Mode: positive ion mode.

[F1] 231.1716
m=84.080 h=10 "C5H10N+" / m=85.028 h=5 / m=86.096 h=100 "C5H12N+" / m=87.044 h=6 "C4H7O2+" / m=87.104 h=11 / m=120.962 h=6 / m=122.071 h=6 / m=122.093 h=5 / m=125.991 h=5 / m=127.041 h=5 / m=130.092 h=7 / m=132.102 h=6 "C6H14NO2+" / m=138.969 h=5 / m=140.101 h=5 / m=144.055 h=5 / m=148.041 h=5 / m=149.071 h=5 / m=156.129 h=5 / m=160.096 h=5 "C7H14NO3+" / m=169.075 h=5 / m=172.091 h=7 / m=191.061 h=5 / m=203.153 h=5 / m=204.113 h=5 / m=205.965 h=5 / m=216.068 h=10 / m=220.969 h=7 / m=231.175 h=30
Call: Likely formula C11H22N2O3 ([M+H]+, ion C11H23N2O3+). Class: Carboxylic acids and derivatives. Estimated probability 0.83. RT 2.5 min.

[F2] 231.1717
m=84.078 h=2 / m=84.958 h=2 / m=86.096 h=100 "C5H12N+" / m=87.100 h=6 / m=96.034 h=2 / m=97.028 h=2 / m=105.033 h=3 / m=118.075 h=3 / m=125.987 h=3 / m=179.014 h=3 / m=181.042 h=3 / m=185.165 h=3 / m=211.208 h=2 / m=231.171 h=12 "C11H23N2O3+ (precursor)"
Call: [M+H]+ of C11H22N2O3; probably ValylIsoleucine, CCC(C)C(NC(=O)C(N)C(C)C)C(=O)O or a near isomer. Class: Carboxylic acids and derivatives. This scan alone may not settle the call. Estimated probability 0.72. RT 2.4 min.

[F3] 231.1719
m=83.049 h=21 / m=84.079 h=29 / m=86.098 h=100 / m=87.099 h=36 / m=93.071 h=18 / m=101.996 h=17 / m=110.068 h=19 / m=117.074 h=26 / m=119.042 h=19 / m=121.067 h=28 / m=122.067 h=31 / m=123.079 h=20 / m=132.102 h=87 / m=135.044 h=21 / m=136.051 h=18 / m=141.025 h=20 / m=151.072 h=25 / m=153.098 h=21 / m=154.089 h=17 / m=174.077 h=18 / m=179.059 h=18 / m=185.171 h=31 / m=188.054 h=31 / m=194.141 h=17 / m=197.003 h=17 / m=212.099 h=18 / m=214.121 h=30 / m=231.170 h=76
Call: Ion formula C11H23N2O3+; adduct and structure open. This scan alone may not settle the call. Some main peaks are unassigned, so the spectrum may be mixed. RT 2.5 min.

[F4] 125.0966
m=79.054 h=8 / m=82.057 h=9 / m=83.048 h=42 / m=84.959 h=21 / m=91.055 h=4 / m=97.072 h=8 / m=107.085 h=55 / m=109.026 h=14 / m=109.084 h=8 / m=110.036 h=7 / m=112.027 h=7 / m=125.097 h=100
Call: Ion formula C8H13O+; adduct and structure open. This scan alone may not settle the call. RT 2.6 min.

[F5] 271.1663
m=93.067 h=8 / m=108.079 h=7 / m=110.099 h=8 / m=111.083 h=8 / m=112.052 h=49 / m=116.072 h=10 "C5H10NO2+" / m=126.093 h=13 / m=127.003 h=7 "C5H3O4+" / m=127.045 h=9 / m=128.108 h=100 "C7H14NO+" / m=129.117 h=10 / m=130.069 h=11 / m=142.088 h=7 / m=153.064 h=8 / m=154.091 h=8 / m=156.048 h=7 / m=162.072 h=7 / m=163.079 h=8 / m=169.049 h=7 / m=173.014 h=10 / m=186.076 h=8 "C8H12NO4+" / m=201.101 h=7 / m=225.159 h=11 "C12H21N2O2+" / m=231.055 h=11 / m=238.147 h=7 / m=249.056 h=7 / m=261.126 h=8 / m=271.167 h=33 "C13H23N2O4+ (precursor)"
Call: Likely formula C13H22N2O4 ([M+H]+, ion C13H23N2O4+). Estimated probability 0.84. RT 2.4 min.

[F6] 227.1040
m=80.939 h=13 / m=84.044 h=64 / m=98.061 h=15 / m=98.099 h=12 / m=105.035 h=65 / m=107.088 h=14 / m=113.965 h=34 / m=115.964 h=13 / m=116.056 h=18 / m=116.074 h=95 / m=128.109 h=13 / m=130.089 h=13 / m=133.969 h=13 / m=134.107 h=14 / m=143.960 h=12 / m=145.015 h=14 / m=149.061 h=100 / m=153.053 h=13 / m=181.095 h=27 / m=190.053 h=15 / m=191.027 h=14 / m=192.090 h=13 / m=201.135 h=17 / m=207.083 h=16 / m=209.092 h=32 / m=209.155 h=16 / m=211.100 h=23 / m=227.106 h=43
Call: Best ion formula, uncertain: C10H15N2O4+. Some main peaks are unassigned, so the spectrum may be mixed. RT 2.4 min.

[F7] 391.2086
m=83.049 h=8 "C5H7O+" / m=86.097 h=13 "C5H12N+" / m=98.097 h=6 "C6H12N+" / m=116.071 h=8 "C5H10NO2+" / m=120.082 h=5 "C8H10N+" / m=128.106 h=5 / m=129.104 h=6 / m=142.125 h=8 / m=143.123 h=6 / m=150.090 h=9 / m=210.113 h=5 "C11H16NO3+" / m=212.129 h=14 "C11H18NO3+" / m=216.123 h=10 "C10H18NO4+" / m=217.104 h=6 / m=229.156 h=19 "C11H21N2O3+" / m=230.141 h=58 "C14H18N2O+•" / m=231.145 h=8 / m=248.151 h=9 "C11H22NO5+" / m=307.170 h=40 / m=308.171 h=7 "C13H26NO7+" / m=309.179 h=20 / m=355.190 h=100 / m=356.189 h=16 / m=357.200 h=6 / m=373.198 h=36 "C17H29N2O7+" / m=374.206 h=7 / m=389.181 h=5 / m=391.213 h=21 "C17H31N2O8+ (precursor)"
Call: Likely formula C17H30N2O8 ([M+H]+, ion C17H31N2O8+). Class: Carboxylic acids and derivatives. Estimated probability 0.87. RT 2.6 min.
Candidates for C17H30N2O8 [M+H]+, with the chance of each: CC(C)CC(NCC(=O)C(O)C(O)C(O)CO)C(=O)N1CCCC1C(=O)O (in silico), p=0.17 | CCC(C)C(NCC(=O)C(O)C(O)C(O)CO)C(=O)N1CCCC1C(=O)O (in silico), p=0.03 | other, p=0.80

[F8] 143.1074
m=81.068 h=4 / m=83.048 h=3 / m=83.086 h=7 "C6H11+" / m=84.960 h=3 / m=85.065 h=34 "C5H9O+" / m=86.069 h=2 / m=97.064 h=3 / m=97.102 h=18 "C7H13+" / m=98.068 h=10 / m=98.969 h=2 / m=107.086 h=34 "C8H11+" / m=108.089 h=7 / m=118.040 h=2 / m=125.096 h=94 "C8H13O+" / m=126.102 h=8 / m=127.055 h=2 / m=127.076 h=3 / m=143.107 h=100 "C8H15O2+ (precursor)"
Call: Likely formula C8H14O2 ([M+H]+, ion C8H15O2+). Estimated probability 0.77. RT 2.6 min.

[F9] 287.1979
m=86.061 h=4 / m=86.096 h=2 / m=100.076 h=3 / m=126.091 h=7 "C7H12NO+" / m=128.108 h=6 "C7H14NO+" / m=142.123 h=100 "C8H16NO+" / m=143.126 h=11 / m=285.175 h=4 / m=287.198 h=11 "C14H27N2O4+ (precursor)"
Call: Likely formula C14H26N2O4 ([M+H]+, ion C14H27N2O4+). Class: Carboxylic acids and derivatives. This scan alone may not settle the call. Estimated probability 0.92. RT 2.7 min.

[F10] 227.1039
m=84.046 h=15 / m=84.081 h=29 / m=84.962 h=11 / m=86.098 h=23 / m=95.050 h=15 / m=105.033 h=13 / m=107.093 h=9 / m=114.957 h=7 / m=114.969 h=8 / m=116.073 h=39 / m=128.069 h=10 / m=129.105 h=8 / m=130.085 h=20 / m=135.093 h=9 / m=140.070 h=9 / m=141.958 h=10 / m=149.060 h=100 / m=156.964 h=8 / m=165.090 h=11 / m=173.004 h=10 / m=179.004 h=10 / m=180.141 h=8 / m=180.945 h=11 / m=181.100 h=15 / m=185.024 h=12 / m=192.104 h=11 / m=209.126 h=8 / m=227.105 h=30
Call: Best ion formula, uncertain: C10H15N2O4+. RT 2.4 min.

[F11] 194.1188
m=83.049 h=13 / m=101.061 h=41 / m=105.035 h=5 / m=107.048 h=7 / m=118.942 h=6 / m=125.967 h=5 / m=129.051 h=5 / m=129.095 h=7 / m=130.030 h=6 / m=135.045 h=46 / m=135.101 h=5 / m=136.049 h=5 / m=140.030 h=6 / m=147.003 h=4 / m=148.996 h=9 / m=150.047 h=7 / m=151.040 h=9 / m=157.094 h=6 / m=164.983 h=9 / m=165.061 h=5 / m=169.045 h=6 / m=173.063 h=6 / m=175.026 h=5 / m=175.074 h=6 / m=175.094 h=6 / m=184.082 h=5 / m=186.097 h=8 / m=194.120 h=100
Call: Losses from the precursor: C3H9N to 135.045. By mass alone: 101.061 C5H9O2+. Tentative formulas, best first: C11H16NO2+ (27% of fragment height). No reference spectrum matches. RT 2.4 min.

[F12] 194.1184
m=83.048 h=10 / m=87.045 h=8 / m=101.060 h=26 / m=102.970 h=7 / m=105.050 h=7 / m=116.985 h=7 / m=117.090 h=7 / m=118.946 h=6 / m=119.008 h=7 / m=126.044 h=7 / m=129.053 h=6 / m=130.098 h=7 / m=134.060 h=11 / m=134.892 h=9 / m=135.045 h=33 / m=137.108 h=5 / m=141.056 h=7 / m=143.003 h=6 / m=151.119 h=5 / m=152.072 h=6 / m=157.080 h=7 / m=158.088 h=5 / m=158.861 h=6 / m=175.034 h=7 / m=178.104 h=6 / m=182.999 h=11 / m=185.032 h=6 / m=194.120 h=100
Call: Likely formula C11H15NO2 ([M+H]+, ion C11H16NO2+). RT 2.4 min.

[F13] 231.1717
m=80.058 h=8 / m=85.030 h=7 / m=86.096 h=100 "C5H12N+" / m=87.101 h=7 / m=88.048 h=9 / m=95.085 h=12 / m=100.076 h=9 "C5H10NO+" / m=104.104 h=6 / m=110.074 h=10 / m=116.072 h=9 / m=122.069 h=6 / m=125.983 h=8 / m=126.036 h=13 / m=127.101 h=9 / m=132.065 h=7 "C5H10NO3+" / m=132.101 h=24 / m=149.063 h=8 / m=151.083 h=11 / m=164.119 h=8 / m=174.074 h=8 / m=175.119 h=6 / m=181.035 h=10 / m=185.170 h=19 / m=188.032 h=7 / m=188.096 h=9 / m=213.162 h=7 "C11H21N2O2+" / m=221.977 h=7 / m=231.170 h=62 "C11H23N2O3+ (precursor)"
Call: Likely formula C11H22N2O3 ([M+H]+, ion C11H23N2O3+). Class: Carboxylic acids and derivatives. Estimated probability 0.83. RT 2.5 min.
Candidates for C11H22N2O3 [M+H]+, with the chance of each: 2-(5-aminopentanoylamino)-4-methylpentanoic acid, CC(C)CC(NC(=O)CCCCN)C(=O)O, p=0.25 | Valylleucine, CC(C)CC(NC(=O)C(N)C(C)C)C(=O)O, p=0.05 | 2-(5-aminopentanoylamino)-3-methylpentanoic acid, CCC(C)C(NC(=O)CCCCN)C(=O)O (in silico), p=0.04 | other, p=0.66

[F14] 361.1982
m=84.081 h=11 "C5H10N+" / m=85.029 h=6 "C4H5O2+" / m=86.097 h=12 "C5H12N+" / m=105.034 h=9 "C7H5O+" / m=116.071 h=10 "C5H10NO2+" / m=123.045 h=10 "C7H7O2+" / m=128.107 h=7 "C7H14NO+" / m=142.125 h=7 / m=143.124 h=5 / m=163.076 h=14 "C10H11O2+" / m=181.049 h=26 "C9H9O4+" / m=182.118 h=12 "C10H16NO2+" / m=186.114 h=12 "C9H16NO3+" / m=193.052 h=7 / m=200.130 h=100 "C10H18NO3+" / m=201.131 h=17 / m=218.140 h=25 "C10H20NO4+" / m=229.156 h=19 "C11H21N2O3+" / m=307.167 h=37 "C16H23N2O4+" / m=309.183 h=18 / m=325.093 h=6 / m=325.177 h=32 "C16H25N2O5+" / m=326.166 h=6 / m=327.186 h=5 / m=343.188 h=45 "C16H27N2O6+" / m=344.190 h=11 / m=345.206 h=15 / m=361.199 h=14 "C16H29N2O7+ (precursor)"
Call: Likely formula C16H28N2O7 ([M+H]+, ion C16H29N2O7+). This scan alone may not settle the call. Estimated probability 0.70. RT 2.6 min.

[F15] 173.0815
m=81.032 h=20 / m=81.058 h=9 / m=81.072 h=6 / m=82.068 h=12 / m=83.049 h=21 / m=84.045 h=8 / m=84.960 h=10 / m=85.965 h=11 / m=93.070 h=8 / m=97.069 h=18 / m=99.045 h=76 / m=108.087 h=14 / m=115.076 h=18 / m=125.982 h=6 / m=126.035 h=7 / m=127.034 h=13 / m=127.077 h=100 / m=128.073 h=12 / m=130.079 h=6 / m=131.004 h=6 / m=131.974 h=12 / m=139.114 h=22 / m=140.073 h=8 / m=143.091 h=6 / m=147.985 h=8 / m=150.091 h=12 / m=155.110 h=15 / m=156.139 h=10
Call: Likely formula C8H12O4 ([M+H]+, ion C8H13O4+). RT 2.7 min.

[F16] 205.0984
m=82.065 h=4 / m=86.061 h=20 "C4H8NO+" / m=86.089 h=3 / m=114.056 h=33 "C5H8NO2+" / m=115.057 h=8 / m=118.065 h=16 "C8H8N+" / m=119.049 h=5 "C8H7O+" / m=119.089 h=4 / m=125.099 h=3 / m=126.056 h=4 "C6H8NO2+" / m=130.067 h=6 / m=132.081 h=13 "C9H10N+" / m=135.090 h=3 / m=143.070 h=6 / m=144.085 h=12 / m=145.065 h=3 / m=146.060 h=33 "C9H8NO+" / m=147.063 h=5 / m=158.100 h=3 / m=159.088 h=8 / m=162.077 h=20 / m=165.054 h=4 / m=169.086 h=7 / m=170.056 h=6 / m=178.113 h=3 / m=180.014 h=3 / m=187.103 h=9 / m=188.072 h=100 "C11H10NO2+"
Call: Tentatively Tryptophan, NC(Cc1c[nH]c2ccccc12)C(=O)O (C11H12N2O2, [M+H]+). Class: Indoles and derivatives. Estimated probability 0.60. RT 2.5 min.
Candidates for C11H12N2O2 [M+H]+, with the chance of each: Tryptophan, NC(Cc1c[nH]c2ccccc12)C(=O)O, p=0.60 | 2-(1H-indol-3-ylmethylamino)acetic acid, O=C(O)CNCc1c[nH]c2ccccc12, p=0.18 | other, p=0.22

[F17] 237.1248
m=86.098 h=8 / m=105.034 h=17 "C7H5O+" / m=106.095 h=5 / m=107.050 h=11 "C7H7O+" / m=114.090 h=5 / m=115.089 h=5 / m=116.987 h=6 / m=120.082 h=65 "C8H10N+" / m=121.075 h=9 / m=127.039 h=9 "C6H7O3+" / m=130.087 h=5 "C6H12NO2+" / m=138.066 h=6 / m=147.115 h=5 / m=159.090 h=6 / m=163.080 h=12 / m=166.086 h=100 "C9H12NO2+" / m=167.087 h=15 / m=179.051 h=6 / m=182.039 h=7 / m=187.047 h=6 / m=191.119 h=11 "C11H15N2O+" / m=192.085 h=6 / m=193.092 h=7 / m=201.005 h=6 / m=211.027 h=7 / m=218.064 h=7 / m=232.990 h=5 / m=237.121 h=6 "C12H17N2O3+ (precursor)"
Call: [M+H]+ of C12H16N2O3; a weak lead is Ala-phe, CC(N)C(=O)NC(Cc1ccccc1)C(=O)O or something close to it. Class: Carboxylic acids and derivatives. Estimated probability 0.58. RT 2.5 min.
Candidates for C12H16N2O3 [M+H]+, with the chance of each: Ala-phe, CC(N)C(=O)NC(Cc1ccccc1)C(=O)O, p=0.41 | beta-Ala-Phe, NCCC(=O)NC(Cc1ccccc1)C(=O)O, p=0.27 | other, p=0.32

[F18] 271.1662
m=84.082 h=10 "C5H10N+" / m=101.022 h=4 / m=105.034 h=7 "C7H5O+" / m=108.086 h=5 / m=110.071 h=5 / m=110.095 h=12 / m=112.051 h=6 / m=112.081 h=4 / m=113.094 h=4 / m=116.073 h=5 / m=126.095 h=8 / m=127.087 h=5 "C6H11N2O+" / m=128.107 h=100 "C7H14NO+" / m=129.113 h=10 / m=140.040 h=4 / m=141.051 h=5 / m=149.059 h=7 / m=150.054 h=4 / m=156.081 h=7 "C11H10N+" / m=175.117 h=4 / m=193.092 h=4 / m=196.134 h=4 "C11H18NO2+" / m=200.113 h=4 / m=212.071 h=5 / m=219.203 h=4 / m=220.136 h=4 / m=252.092 h=5 / m=271.166 h=24 "C13H23N2O4+ (precursor)"
Call: Best ion formula, uncertain: C13H23N2O4+. Estimated probability 0.58. RT 2.4 min.

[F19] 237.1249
m=83.052 h=5 / m=84.079 h=7 / m=102.061 h=5 / m=105.033 h=20 / m=109.075 h=5 / m=111.085 h=5 / m=111.105 h=5 / m=119.081 h=5 / m=120.081 h=84 "C8H10N+" / m=127.037 h=19 / m=128.931 h=5 / m=130.084 h=4 / m=133.091 h=6 / m=138.027 h=5 / m=143.035 h=5 / m=148.111 h=11 / m=158.092 h=5 / m=159.095 h=5 / m=163.011 h=5 / m=163.076 h=8 "C10H11O2+" / m=166.087 h=100 "C9H12NO2+" / m=167.090 h=17 / m=175.119 h=9 / m=178.096 h=5 / m=186.127 h=5 / m=203.143 h=7 / m=221.087 h=8 / m=226.091 h=7
Call: Likely formula C12H16N2O3 ([M+H]+, ion C12H17N2O3+). Class: Carboxylic acids and derivatives. Estimated probability 0.89. RT 2.5 min.
Candidates for C12H16N2O3 [M+H]+, with the chance of each: Ala-phe, CC(N)C(=O)NC(Cc1ccccc1)C(=O)O, p=0.21 | beta-Ala-Phe, NCCC(=O)NC(Cc1ccccc1)C(=O)O, p=0.10 | other, p=0.69

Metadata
Source: Homo sapiens
Mass spectrometer: maXis
Preparation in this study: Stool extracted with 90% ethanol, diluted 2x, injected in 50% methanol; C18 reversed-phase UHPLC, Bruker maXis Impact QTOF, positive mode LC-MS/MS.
Material: stool
Treatment: antibiotic use: <6 months
Clinical group: rotavirus vaccine non-responder
Extract: 90% ethanol
Cesarean delivery: No
Title: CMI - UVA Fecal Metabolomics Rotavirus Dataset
